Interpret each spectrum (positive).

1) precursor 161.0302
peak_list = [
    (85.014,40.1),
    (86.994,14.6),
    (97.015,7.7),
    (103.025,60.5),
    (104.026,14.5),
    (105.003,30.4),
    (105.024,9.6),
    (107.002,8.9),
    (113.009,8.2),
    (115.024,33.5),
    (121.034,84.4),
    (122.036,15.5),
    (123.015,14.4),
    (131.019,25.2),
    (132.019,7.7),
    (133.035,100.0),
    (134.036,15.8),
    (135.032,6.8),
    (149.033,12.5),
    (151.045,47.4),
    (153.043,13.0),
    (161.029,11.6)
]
Reads as magnesium adduct ion (MgC4H9O5+). Estimated probability 0.82. Retention 0.2 min.

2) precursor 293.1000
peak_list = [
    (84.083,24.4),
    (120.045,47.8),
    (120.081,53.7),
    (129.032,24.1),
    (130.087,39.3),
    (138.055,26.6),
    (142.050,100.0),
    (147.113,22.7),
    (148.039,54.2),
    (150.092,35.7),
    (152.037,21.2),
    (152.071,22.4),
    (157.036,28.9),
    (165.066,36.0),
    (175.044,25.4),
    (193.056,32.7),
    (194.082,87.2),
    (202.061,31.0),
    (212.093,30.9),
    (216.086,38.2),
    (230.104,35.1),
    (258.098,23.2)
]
Low-mass fragments fit 150.092 C9H12NO+, 142.050 C6H8NO3+, 138.055 C7H8NO2+, 130.087 C6H12NO2+, 120.081 C8H10N+. Retention 0.3 min.

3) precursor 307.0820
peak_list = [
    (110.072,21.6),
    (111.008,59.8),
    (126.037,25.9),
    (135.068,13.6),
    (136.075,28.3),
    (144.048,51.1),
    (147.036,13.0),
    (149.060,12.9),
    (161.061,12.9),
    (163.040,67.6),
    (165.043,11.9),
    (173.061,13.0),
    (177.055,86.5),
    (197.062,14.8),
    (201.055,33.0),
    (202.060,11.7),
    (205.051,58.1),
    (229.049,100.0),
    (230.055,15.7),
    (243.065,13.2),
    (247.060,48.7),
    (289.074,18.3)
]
Likely formula C15H14O7 ([M+H]+, ion C15H15O7+). Estimated probability 0.92. Retention 0.5 min.
Annotated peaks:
- 111.008 C5H3O3+
- 149.060 C9H9O2+
- 161.061 C10H9O2+
- 163.040 C9H7O3+
- 173.061 C11H9O2+
- 177.055 C10H9O3+
- 201.055 C12H9O3+
- 205.051 C11H9O4+
- 243.065 C14H11O4+
- 247.060 C13H11O5+

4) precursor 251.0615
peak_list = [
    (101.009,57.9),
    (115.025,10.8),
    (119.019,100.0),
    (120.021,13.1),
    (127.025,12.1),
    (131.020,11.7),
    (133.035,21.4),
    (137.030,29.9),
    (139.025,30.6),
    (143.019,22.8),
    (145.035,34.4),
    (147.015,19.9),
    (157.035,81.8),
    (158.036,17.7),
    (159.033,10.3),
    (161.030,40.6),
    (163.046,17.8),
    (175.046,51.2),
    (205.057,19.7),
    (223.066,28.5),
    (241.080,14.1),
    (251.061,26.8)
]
Neutral losses: CO to 223.066, CH2O2 to 205.057, C5H8O4 to 119.019. Retention 0.2 min.

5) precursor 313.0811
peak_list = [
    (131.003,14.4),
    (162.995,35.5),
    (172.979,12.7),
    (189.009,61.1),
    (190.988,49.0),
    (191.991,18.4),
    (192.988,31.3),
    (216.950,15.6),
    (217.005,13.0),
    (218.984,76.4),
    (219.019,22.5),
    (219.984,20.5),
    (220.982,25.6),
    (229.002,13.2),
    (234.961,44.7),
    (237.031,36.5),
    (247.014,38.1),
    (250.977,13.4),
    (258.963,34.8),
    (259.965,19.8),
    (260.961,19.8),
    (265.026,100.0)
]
Likely metal adduct ion. This scan alone may not settle the call. Estimated probability 0.81. Retention 0.2 min.

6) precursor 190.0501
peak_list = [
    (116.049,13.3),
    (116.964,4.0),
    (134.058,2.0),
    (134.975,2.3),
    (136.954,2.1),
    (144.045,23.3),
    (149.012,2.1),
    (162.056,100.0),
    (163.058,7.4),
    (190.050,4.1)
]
Likely Kynurenic acid, O=C(O)c1cc(=O)c2ccccc2[nH]1 (C10H7NO3, [M+H]+). Class: Quinolines and derivatives. Estimated probability 0.80. Retention 1.3 min.
Candidates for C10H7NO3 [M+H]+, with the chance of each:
- Kynurenic acid, O=C(O)c1cc(=O)c2ccccc2[nH]1 0.80
- 8-hydroxy-2-quinolinecarboxylic acid, O=C(O)c1ccc2cccc(O)c2n1 0.05
- not listed 0.15
Annotated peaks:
- 116.049 C8H6N+
- 144.045 C9H6NO+
- 162.056 C9H8NO2+
- 190.050 C10H8NO3+ precursor

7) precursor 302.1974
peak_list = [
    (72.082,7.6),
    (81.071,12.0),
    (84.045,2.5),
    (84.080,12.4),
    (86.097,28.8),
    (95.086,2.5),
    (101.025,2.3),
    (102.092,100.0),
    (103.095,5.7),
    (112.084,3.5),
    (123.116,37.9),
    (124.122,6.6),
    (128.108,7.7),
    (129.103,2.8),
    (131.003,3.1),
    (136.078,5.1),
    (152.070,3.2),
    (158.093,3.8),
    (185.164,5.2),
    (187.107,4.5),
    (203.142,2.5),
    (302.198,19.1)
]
[M+H]+ of C15H27NO5; best candidate, uncertain: CC1(C)CC(OC(=O)CCC(=O)O)CC(C)(C)N1CCO. This scan alone may not settle the call. Estimated probability 0.58. Retention 0.8 min.
Candidates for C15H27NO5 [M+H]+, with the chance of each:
- CC1(C)CC(OC(=O)CCC(=O)O)CC(C)(C)N1CCO 0.58
- CC1(C)CC(O)CC(C)(C)N1CCOC(=O)CCC(=O)O 0.04
- CCON1C(C)(C)CC(OC(=O)CCC(=O)O)CC1(C)C 0.03
- CC(O)N1C(C)(C)CC(OC(=O)CCC(=O)O)CC1(C)C 0.03
- not listed 0.32
Annotated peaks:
- 72.082 C4H10N+
- 81.071 C6H9+
- 84.080 C5H10N+
- 86.097 C5H12N+
- 102.092 C5H12NO+
- 123.116 C9H15+
- 128.108 C7H14NO+
- 302.198 C15H28NO5+ precursor

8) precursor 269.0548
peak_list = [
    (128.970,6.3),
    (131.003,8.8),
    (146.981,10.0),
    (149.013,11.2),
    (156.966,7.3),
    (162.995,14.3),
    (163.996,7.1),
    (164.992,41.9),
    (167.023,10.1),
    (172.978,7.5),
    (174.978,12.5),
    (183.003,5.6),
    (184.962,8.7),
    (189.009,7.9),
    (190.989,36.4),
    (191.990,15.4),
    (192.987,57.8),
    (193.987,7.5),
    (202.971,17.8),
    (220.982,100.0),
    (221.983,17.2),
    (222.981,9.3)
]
Likely metal adduct ion. This scan alone may not settle the call. Estimated probability 0.69. Retention 0.2 min.

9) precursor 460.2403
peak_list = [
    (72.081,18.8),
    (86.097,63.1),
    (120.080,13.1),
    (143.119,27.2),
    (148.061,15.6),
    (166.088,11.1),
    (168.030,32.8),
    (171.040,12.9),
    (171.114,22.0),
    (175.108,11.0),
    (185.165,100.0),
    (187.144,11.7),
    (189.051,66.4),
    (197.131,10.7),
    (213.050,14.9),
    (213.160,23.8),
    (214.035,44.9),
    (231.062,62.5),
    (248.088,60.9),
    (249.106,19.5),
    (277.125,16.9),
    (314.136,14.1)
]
Low-mass fragments fit 143.119 C7H15N2O+, 86.097 C5H12N+, 72.081 C4H10N+. Retention 0.5 min.

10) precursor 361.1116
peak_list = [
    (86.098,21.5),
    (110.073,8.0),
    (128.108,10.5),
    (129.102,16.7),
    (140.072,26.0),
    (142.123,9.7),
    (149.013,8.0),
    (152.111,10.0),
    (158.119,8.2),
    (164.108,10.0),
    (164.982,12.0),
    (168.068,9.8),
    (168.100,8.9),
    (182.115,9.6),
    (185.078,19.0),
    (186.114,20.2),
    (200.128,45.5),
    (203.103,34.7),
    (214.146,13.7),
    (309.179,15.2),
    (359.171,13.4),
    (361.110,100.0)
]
Low-mass fragments fit 142.123 C8H16NO+, 140.072 C7H10NO2+, 129.102 C6H13N2O+, 128.108 C7H14NO+. Retention 1.2 min.

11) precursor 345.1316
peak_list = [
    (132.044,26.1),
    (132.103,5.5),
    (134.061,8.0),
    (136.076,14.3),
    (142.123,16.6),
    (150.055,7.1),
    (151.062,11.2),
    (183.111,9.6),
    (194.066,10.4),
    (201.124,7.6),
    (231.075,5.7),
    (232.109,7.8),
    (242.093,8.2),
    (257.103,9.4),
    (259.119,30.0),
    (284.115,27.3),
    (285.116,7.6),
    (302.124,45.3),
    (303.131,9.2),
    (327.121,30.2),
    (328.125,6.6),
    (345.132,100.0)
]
Neutral losses: H2O to 327.121. Low-mass fragments fit 151.062 C6H7N4O+, 136.076 C8H10NO+, 132.103 C6H14NO2+. Retention 1.0 min.

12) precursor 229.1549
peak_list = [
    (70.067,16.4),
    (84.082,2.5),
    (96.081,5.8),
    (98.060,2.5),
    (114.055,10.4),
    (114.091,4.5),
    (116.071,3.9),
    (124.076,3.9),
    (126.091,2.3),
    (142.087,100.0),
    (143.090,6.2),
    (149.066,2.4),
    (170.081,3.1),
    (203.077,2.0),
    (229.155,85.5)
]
[M]+ of C11H21N2O3; best candidate, uncertain: Tmap, CC(C(=O)N1CCCC1C(=O)[O-])[N+](C)(C)C. Estimated probability 0.68. Retention 0.4 min.
Candidates, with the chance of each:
- Tmap, CC(C(=O)N1CCCC1C(=O)[O-])[N+](C)(C)C as [M]+ 0.68
- C[N+](C)(C)CCC(=O)N1CCCC1C(=O)O as [M]+ (in silico) 0.03
- not listed 0.29
Annotated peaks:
- 96.081 C6H10N+
- 114.055 C5H8NO2+
- 114.091 C6H12NO+
- 142.087 C7H12NO2+
- 229.155 C11H21N2O3+ precursor

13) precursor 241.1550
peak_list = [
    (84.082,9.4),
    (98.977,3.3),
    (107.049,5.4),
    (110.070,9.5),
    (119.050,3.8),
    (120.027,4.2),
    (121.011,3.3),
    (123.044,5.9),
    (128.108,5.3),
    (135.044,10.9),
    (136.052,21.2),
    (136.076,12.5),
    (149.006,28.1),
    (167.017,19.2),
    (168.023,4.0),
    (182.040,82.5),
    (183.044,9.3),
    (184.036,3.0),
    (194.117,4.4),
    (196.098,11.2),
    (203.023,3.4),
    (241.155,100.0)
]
Ion formula C12H21N2O3+; adduct and structure open. This scan alone may not settle the call. Retention 0.4 min.

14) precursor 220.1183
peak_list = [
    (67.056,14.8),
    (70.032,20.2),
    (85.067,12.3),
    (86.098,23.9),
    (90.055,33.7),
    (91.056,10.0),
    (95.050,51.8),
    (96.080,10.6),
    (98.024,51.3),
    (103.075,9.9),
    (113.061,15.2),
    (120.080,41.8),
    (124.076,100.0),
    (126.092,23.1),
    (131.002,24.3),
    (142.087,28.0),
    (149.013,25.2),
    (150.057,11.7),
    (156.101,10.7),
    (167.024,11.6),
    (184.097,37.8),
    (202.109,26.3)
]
[M+H]+ of C9H17NO5; best candidate, uncertain: pantothenic acid, CC(C)(CO)C(O)C(=O)NCCC(=O)O. Estimated probability 0.64. Retention 0.6 min.
Candidates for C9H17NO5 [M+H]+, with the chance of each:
- pantothenic acid, CC(C)(CO)C(O)C(=O)NCCC(=O)O 0.64
- 3-[(3,5-dihydroxy-3-methylpentanoyl)amino]propanoic acid, CC(O)(CCO)CC(=O)NCCC(=O)O 0.08
- 3-[(2,4-dihydroxy-4-methylpentanoyl)amino]propanoic acid, CC(C)(O)CC(O)C(=O)NCCC(=O)O 0.04
- 3-[(2,5-dihydroxy-4-methylpentanoyl)amino]propanoic acid, CC(CO)CC(O)C(=O)NCCC(=O)O 0.04
- not listed 0.20
Annotated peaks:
- 86.098 C5H12N+
- 90.055 C3H8NO2+
- 95.050 C6H7O+
- 96.080 C6H10N+
- 98.024 C4H4NO2+
- 120.080 C8H10N+
- 124.076 C7H10NO+
- 126.092 C7H12NO+
- 142.087 C7H12NO2+
- 184.097 C9H14NO3+
- 202.109 C9H16NO4+

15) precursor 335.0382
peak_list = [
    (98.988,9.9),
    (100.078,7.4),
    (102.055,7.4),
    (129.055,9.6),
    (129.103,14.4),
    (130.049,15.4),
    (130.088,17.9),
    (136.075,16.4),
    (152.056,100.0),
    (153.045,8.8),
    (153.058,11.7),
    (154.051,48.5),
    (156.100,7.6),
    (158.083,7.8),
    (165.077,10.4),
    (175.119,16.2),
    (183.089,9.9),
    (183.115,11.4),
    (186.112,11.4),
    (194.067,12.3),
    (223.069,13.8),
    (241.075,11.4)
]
Low-mass fragments fit 129.103 C6H13N2O+, 129.055 C6H9O3+, 102.055 C4H8NO2+. Retention 0.3 min.

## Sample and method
Sample origin: Malus domestica
Instrument: maXis
Strain: Ribston Pippin
Material: apple cider
Tags: apple cider
